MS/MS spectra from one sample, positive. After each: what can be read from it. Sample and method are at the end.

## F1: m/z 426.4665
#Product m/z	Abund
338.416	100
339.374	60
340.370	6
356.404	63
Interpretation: Ion formula C28H60NO+; adduct and structure open. This scan alone may not settle the call. Much of the strong signal is not assigned to this ion. RT = 68.6 min

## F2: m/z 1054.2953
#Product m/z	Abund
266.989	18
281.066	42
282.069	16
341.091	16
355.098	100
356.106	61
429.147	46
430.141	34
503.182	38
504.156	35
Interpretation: Reads as siloxane background ion. This scan alone may not settle the call. Estimated probability 0.93. RT = 68.6 min

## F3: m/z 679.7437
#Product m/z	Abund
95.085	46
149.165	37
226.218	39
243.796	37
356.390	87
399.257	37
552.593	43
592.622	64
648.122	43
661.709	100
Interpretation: Reads as inorganic or metal-containing ion. Estimated probability 0.65. RT = 68.6 min

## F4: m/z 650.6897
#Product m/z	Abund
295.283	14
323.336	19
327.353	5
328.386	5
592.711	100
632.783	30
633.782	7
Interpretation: Reads as inorganic or metal-containing ion. Estimated probability 0.65. RT = 68.7 min

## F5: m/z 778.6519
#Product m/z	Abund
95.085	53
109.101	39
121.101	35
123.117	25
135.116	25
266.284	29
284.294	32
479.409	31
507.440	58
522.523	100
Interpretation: Low-mass fragments fit 135.116 C10H15+, 123.117 C9H15+, 121.101 C9H13+, 109.101 C8H13+, 95.085 C7H11+. RT = 68.7 min

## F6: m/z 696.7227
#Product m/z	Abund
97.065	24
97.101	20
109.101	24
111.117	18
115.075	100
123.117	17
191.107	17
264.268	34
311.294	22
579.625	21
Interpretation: Candidate ion formulas, none certain: C45H94NO3+ (82% of fragment height). If C45H94NO3+: assigned ions: 311.294 C20H39O2+, 264.268 C18H34N+, 123.117 C9H15+, 115.075 C6H11O2+, 111.117 C8H15+, 109.101 C8H13+, 97.101 C7H13+, 97.065 C6H9O+. RT = 68.8 min

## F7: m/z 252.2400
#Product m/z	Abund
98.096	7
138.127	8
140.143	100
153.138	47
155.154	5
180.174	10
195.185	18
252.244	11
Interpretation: No annotation. RT = 68.8 min

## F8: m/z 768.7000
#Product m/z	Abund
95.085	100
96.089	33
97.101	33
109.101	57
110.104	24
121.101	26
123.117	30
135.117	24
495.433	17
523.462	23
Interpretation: Low-mass fragments fit 135.117 C10H15+, 123.117 C9H15+, 121.101 C9H13+, 109.101 C8H13+, 97.101 C7H13+, 95.085 C7H11+. RT = 69.0 min

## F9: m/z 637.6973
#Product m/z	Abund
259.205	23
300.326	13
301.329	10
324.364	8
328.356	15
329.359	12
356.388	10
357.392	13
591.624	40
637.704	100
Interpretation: No confident match or formula. RT = 69.2 min

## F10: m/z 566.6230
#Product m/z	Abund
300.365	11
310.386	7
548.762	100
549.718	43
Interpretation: Reads as inorganic or metal-containing ion. Estimated probability 0.80. RT = 69.2 min

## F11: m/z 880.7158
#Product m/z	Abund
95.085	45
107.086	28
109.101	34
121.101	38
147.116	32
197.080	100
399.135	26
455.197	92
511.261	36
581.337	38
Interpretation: Low-mass fragments fit 147.116 C11H15+, 121.101 C9H13+, 109.101 C8H13+, 107.086 C8H11+, 95.085 C7H11+. RT = 69.3 min

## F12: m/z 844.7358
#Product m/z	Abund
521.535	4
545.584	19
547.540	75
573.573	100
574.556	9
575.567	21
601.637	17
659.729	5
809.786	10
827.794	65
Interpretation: Ion formula C53H98NO6+; adduct and structure open. This scan alone may not settle the call. RT = 69.3 min

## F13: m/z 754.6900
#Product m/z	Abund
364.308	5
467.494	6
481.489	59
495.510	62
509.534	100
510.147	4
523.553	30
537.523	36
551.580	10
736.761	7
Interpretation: Ion formula C46H92NO6+; adduct and structure open. This scan alone may not settle the call. RT = 69.4 min

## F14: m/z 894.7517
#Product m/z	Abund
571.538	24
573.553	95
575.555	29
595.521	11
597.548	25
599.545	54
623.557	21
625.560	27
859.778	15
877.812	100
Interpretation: Best ion formula, uncertain: C57H100NO6+. RT = 69.5 min

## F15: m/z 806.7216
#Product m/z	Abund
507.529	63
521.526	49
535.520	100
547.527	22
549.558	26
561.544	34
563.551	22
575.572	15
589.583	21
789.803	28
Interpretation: Best ion formula, uncertain: C50H96NO6+. RT = 69.6 min

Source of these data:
Organism: Homo sapiens
Acquired on: LTQ Orbitrap Velos
Preparation in this study: MPLEx chloroform/methanol extraction; lipid (organic) phase analysed by LC-MS/MS on LTQ Orbitrap Velos, positive mode, HSS T3 column.
Material: primary human airway epithelial cells
Extract: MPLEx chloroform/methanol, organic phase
Treatment: icMERS-CoV infection
Time: 0 h
Method: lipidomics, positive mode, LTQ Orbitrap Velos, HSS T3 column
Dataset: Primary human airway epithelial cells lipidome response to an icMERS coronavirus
